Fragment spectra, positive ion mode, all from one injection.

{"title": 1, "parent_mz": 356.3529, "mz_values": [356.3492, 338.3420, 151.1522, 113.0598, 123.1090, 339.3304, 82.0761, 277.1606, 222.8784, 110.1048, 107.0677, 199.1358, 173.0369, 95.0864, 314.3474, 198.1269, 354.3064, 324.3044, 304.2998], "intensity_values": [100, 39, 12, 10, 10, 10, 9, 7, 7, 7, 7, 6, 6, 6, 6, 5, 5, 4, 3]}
Tentative composition C22H46NO2+. RT = 6.8 min

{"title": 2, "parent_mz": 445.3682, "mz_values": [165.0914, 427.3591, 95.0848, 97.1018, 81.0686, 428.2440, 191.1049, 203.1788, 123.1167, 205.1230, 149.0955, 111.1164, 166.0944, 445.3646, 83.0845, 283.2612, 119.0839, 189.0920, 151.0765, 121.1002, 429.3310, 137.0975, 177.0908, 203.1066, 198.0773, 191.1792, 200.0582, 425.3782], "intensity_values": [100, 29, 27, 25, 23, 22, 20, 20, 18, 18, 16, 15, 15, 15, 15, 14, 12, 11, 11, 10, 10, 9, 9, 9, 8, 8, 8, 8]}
Composition C29H49O3+; not identified further. Class: Prenol lipids. This scan alone may not settle the call. (p = 0.97). RT = 6.1 min.
Peak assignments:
  m/z 81.0686 C6H9+
  m/z 83.0845 C6H11+
  m/z 95.0848 C7H11+
  m/z 97.1018 C7H13+
  m/z 111.1164 C8H15+
  m/z 121.1002 C9H13+
  m/z 123.1167 C9H15+
  m/z 149.0955 C10H13O+
  m/z 165.0914 C10H13O2+
  m/z 177.0908 C11H13O2+
  m/z 191.1049 C12H15O2+
  m/z 191.1792 C14H23+
  m/z 203.1066 C13H15O2+
  m/z 203.1788 C15H23+
  m/z 205.1230 C13H17O2+
  m/z 283.2612 C18H35O2+
  m/z 427.3591 C29H47O2+ (loss of H2O)

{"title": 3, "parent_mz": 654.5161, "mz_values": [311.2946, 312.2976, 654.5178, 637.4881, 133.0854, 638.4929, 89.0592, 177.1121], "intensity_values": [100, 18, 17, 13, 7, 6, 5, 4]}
[M+NH4]+ of C34H68O10; probably CCCCCCCCCCCCCCCCCC(=O)OCCOCCOCCOCCOCCOCCOCCOCCO or a near isomer. Class: Fatty Acyls. (p = 0.72). RT = 6.4 min.
Ranked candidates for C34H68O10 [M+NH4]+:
  CCCCCCCCCCCCCCCCCC(=O)OCCOCCOCCOCCOCCOCCOCCOCCO 0.72
  not listed 0.28
Peak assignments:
  m/z 311.2946 C20H39O2+
  m/z 637.4881 C34H69O10+ (loss of NH3)
  m/z 654.5178 C34H72NO10+ (precursor)

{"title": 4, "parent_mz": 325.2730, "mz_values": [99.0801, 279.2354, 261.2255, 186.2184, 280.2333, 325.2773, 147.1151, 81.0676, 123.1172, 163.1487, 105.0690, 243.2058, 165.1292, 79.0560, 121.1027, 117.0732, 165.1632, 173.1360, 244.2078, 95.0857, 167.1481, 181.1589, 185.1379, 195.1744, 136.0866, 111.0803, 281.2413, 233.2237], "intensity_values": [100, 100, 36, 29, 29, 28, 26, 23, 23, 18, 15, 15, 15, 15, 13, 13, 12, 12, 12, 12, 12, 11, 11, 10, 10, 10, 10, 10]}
Tentative composition C20H37O3+. Much of the strong signal is not assigned to this ion. RT = 6.2 min

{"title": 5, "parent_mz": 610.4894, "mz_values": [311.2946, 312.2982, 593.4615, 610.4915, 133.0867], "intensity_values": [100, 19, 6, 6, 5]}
Tentatively CCCCCCCCCCCCCCCCCC(=O)OCCOCCOCCOCCOCCOCCOCCO or a related isomer (C32H64O9, [M+NH4]+). Class: Fatty Acyls. (p = 0.58). RT = 6.4 min.
Ranked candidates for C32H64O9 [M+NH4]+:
  CCCCCCCCCCCCCCCCCC(=O)OCCOCCOCCOCCOCCOCCOCCO 0.58
  not listed 0.42
Peak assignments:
  m/z 311.2946 C20H39O2+
  m/z 593.4615 C32H65O9+ (loss of NH3)
  m/z 610.4915 C32H68NO9+ (precursor)

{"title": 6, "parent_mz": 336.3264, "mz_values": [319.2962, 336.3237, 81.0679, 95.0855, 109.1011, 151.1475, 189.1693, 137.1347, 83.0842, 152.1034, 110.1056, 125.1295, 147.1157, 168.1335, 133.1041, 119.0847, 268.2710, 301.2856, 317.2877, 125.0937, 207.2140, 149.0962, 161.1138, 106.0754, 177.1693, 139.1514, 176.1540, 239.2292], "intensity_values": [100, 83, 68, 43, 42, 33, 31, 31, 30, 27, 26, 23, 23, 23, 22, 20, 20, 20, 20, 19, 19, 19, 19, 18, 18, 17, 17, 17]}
Composition C22H42NO+; not identified further. Much of the strong signal is not assigned to this ion. RT = 6.8 min

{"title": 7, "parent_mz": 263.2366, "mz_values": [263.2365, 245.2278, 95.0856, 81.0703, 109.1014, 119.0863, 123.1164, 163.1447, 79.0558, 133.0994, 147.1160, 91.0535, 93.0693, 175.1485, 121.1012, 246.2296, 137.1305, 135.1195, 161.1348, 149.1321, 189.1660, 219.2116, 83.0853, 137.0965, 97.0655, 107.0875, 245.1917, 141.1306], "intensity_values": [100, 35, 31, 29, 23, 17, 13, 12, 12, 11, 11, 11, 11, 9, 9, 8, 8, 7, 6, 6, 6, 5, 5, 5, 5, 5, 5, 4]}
Composition C18H31O+; not identified further. Class: Fatty Acyls. (p = 1.00). RT = 6.1 min.
Peak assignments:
  m/z 81.0703 C6H9+
  m/z 83.0853 C6H11+
  m/z 91.0535 C7H7+
  m/z 93.0693 C7H9+
  m/z 95.0856 C7H11+
  m/z 97.0655 C6H9O+
  m/z 109.1014 C8H13+
  m/z 119.0863 C9H11+
  m/z 121.1012 C9H13+
  m/z 123.1164 C9H15+
  m/z 137.0965 C9H13O+
  m/z 147.1160 C11H15+
  m/z 149.1321 C11H17+
  m/z 175.1485 C13H19+ (loss of C5H12O)
  m/z 219.2116 C16H27+ (loss of C2H4O)
  m/z 263.2365 C18H31O+ (precursor)

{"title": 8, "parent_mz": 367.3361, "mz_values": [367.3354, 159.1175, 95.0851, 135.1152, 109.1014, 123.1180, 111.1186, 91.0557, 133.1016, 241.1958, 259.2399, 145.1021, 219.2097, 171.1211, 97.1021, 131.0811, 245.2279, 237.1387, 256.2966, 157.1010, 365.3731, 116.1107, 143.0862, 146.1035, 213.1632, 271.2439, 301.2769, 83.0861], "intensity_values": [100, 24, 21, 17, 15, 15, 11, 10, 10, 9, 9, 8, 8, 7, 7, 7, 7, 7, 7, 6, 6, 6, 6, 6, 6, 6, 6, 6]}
Tentative composition C27H43+. This scan alone may not settle the call. RT = 6.8 min

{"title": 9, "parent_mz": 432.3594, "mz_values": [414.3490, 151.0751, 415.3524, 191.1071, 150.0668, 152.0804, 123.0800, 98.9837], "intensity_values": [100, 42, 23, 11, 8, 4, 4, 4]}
Losses from the precursor: H2O to 414.3490. Candidate ion formulas, none certain: C26H46N3O2+ 0.75. The first would be C26H45N3O2 as [M+H]+. If C26H46N3O2+: assigned ions: 414.3490 C26H44N3O+, 191.1071 C12H15O2+, 151.0751 C9H11O2+, 123.0800 C8H11O+. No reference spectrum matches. RT = 6.7 min

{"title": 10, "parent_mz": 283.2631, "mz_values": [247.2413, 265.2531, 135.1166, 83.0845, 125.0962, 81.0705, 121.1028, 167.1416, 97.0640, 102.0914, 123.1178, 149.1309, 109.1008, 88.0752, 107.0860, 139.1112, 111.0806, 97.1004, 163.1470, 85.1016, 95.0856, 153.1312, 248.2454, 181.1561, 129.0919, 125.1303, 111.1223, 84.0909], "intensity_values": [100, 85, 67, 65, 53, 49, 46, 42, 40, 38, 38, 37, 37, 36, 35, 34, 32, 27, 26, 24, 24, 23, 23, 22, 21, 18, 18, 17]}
C18H35O2+; most likely C18H34O2 as [M+H]+. No structure assigned. (p = 0.85). RT = 6.6 min.
Peak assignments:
  m/z 81.0705 C6H9+
  m/z 83.0845 C6H11+
  m/z 85.1016 C6H13+
  m/z 95.0856 C7H11+
  m/z 97.0640 C6H9O+
  m/z 97.1004 C7H13+
  m/z 107.0860 C8H11+
  m/z 109.1008 C8H13+
  m/z 111.0806 C7H11O+
  m/z 125.0962 C8H13O+
  m/z 135.1166 C10H15+
  m/z 139.1112 C9H15O+
  m/z 167.1416 C11H19O+
  m/z 247.2413 C18H31+ (loss of 2 H2O)
  m/z 265.2531 C18H33O+ (loss of H2O)

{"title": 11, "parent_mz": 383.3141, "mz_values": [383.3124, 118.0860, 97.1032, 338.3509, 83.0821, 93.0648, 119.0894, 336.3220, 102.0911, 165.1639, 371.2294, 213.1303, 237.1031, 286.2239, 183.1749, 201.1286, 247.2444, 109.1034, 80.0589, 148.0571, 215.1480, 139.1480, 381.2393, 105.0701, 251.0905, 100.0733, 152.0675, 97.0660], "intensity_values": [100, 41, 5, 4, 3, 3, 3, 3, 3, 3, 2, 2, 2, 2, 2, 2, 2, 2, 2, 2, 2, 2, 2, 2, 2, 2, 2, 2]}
Tentative composition C23H43O4+. RT = 6.2 min

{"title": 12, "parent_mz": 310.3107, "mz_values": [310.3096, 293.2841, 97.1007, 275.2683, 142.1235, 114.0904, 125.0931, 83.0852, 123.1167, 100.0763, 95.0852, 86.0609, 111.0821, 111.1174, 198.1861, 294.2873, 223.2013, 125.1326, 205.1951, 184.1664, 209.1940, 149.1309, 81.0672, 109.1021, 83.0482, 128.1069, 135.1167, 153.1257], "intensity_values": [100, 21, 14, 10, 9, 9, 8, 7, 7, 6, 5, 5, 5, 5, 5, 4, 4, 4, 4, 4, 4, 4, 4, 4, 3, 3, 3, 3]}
Tentatively the lipid FA 20:1 amide (C20H39NO, [M+H]+). (p = 0.64). RT = 6.7 min.
Peak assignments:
  m/z 83.0482 C5H7O+
  m/z 83.0852 C6H11+
  m/z 86.0609 C4H8NO+
  m/z 95.0852 C7H11+
  m/z 97.1007 C7H13+
  m/z 100.0763 C5H10NO+
  m/z 111.1174 C8H15+
  m/z 114.0904 C6H12NO+
  m/z 123.1167 C9H15+
  m/z 125.1326 C9H17+
  m/z 128.1069 C7H14NO+
  m/z 135.1167 C10H15+
  m/z 198.1861 C12H24NO+
  m/z 293.2841 C20H37O+ (loss of NH3)

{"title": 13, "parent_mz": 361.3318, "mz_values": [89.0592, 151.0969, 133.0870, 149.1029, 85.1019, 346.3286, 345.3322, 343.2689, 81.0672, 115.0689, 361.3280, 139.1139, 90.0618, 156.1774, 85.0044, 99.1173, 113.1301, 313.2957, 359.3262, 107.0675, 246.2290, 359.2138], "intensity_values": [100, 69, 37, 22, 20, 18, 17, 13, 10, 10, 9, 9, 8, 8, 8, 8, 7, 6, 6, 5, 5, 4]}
Tentatively 2-[2-(2-pentadecoxyethoxy)ethoxy]ethanol, CCCCCCCCCCCCCCCOCCOCCOCCO or a related isomer (C21H44O4, [M+H]+). Class: Organooxygen compounds. This scan alone may not settle the call. (p = 0.62). RT = 6.2 min.
Ranked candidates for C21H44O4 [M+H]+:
  2-[2-(2-pentadecoxyethoxy)ethoxy]ethanol, CCCCCCCCCCCCCCCOCCOCCOCCO 0.62
  not listed 0.38
Peak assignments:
  m/z 85.1019 C6H13+
  m/z 99.1173 C7H15+
  m/z 151.0969 C6H15O4+

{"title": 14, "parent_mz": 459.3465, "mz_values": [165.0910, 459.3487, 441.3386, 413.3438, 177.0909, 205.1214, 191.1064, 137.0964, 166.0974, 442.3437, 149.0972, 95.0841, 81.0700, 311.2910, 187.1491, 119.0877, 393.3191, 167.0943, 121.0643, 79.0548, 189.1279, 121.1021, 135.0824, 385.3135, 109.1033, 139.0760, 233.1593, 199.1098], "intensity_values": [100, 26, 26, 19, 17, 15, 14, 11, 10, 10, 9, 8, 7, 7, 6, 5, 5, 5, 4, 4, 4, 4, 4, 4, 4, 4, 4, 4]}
C29H47O4+; most likely C29H46O4 as [M+H]+. No structure assigned. Class: Prenol lipids. (p = 0.81). RT = 6.7 min.
Peak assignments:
  m/z 79.0548 C6H7+
  m/z 81.0700 C6H9+
  m/z 121.0643 C8H9O+
  m/z 137.0964 C9H13O+
  m/z 165.0910 C10H13O2+
  m/z 166.0974 C10H14O2+•
  m/z 177.0909 C11H13O2+
  m/z 189.1279 C13H17O+
  m/z 191.1064 C12H15O2+
  m/z 205.1214 C13H17O2+
  m/z 459.3487 C29H47O4+ (precursor)

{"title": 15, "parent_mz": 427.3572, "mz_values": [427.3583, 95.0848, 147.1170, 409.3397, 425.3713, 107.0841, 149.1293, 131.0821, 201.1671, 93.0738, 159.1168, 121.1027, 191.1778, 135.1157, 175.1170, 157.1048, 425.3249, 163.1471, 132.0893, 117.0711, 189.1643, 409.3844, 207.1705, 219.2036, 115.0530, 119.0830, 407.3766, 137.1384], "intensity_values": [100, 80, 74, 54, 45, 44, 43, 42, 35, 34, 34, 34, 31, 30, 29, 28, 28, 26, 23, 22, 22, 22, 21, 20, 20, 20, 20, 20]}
Composition C29H47O2+; not identified further. RT = 6.8 min

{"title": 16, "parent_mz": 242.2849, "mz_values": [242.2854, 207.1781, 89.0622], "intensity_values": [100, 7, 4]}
Tentative composition C16H36N+. This scan alone may not settle the call. RT = 6.4 min

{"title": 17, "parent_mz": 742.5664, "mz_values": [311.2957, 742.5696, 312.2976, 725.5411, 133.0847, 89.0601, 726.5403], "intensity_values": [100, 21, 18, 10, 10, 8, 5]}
Tentatively CCCCCCCCCCCCCCCCCC(=O)OCCOCCOCCOCCOCCOCCOCCOCCOCCOCCO or a related isomer (C38H76O12, [M+NH4]+). Class: Fatty Acyls. (p = 0.67). RT = 6.2 min.
Ranked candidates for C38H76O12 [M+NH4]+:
  CCCCCCCCCCCCCCCCCC(=O)OCCOCCOCCOCCOCCOCCOCCOCCOCCOCCO 0.67
  not listed 0.33
Peak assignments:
  m/z 89.0601 C4H9O2+
  m/z 133.0847 C6H13O3+
  m/z 311.2957 C20H39O2+
  m/z 725.5411 C38H77O12+ (loss of NH3)
  m/z 742.5696 C38H80NO12+ (precursor)

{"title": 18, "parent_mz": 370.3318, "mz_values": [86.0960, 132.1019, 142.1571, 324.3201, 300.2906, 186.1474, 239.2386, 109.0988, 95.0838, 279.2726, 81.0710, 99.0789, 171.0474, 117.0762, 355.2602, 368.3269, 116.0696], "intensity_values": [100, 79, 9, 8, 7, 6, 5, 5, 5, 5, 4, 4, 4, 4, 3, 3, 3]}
Composition C22H44NO3+; not identified further. This scan alone may not settle the call. (p = 0.98). RT = 6.2 min.
Peak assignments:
  m/z 86.0960 C5H12N+
  m/z 132.1019 C6H14NO2+
  m/z 186.1474 C10H20NO2+
  m/z 300.2906 C18H38NO2+ (loss of C4H6O)

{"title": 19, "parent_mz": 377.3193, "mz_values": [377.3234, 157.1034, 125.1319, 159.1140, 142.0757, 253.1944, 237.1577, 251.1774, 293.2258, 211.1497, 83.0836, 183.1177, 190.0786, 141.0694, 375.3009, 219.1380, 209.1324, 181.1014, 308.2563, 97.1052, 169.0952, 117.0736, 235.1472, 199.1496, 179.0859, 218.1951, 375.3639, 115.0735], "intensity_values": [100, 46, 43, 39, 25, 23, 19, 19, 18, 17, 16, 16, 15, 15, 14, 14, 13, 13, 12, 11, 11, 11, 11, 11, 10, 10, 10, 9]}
Fragments with one fitting formula: 141.0694 C11H9+, 125.1319 C9H17+. Formula: undetermined. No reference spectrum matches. RT = 6.9 min

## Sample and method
Organism or sample type: Homo sapiens
Mass spectrometer: maXis
Material: feces (swab extract)
Extract: 90% ethanol
Study: AMG 500 09202016
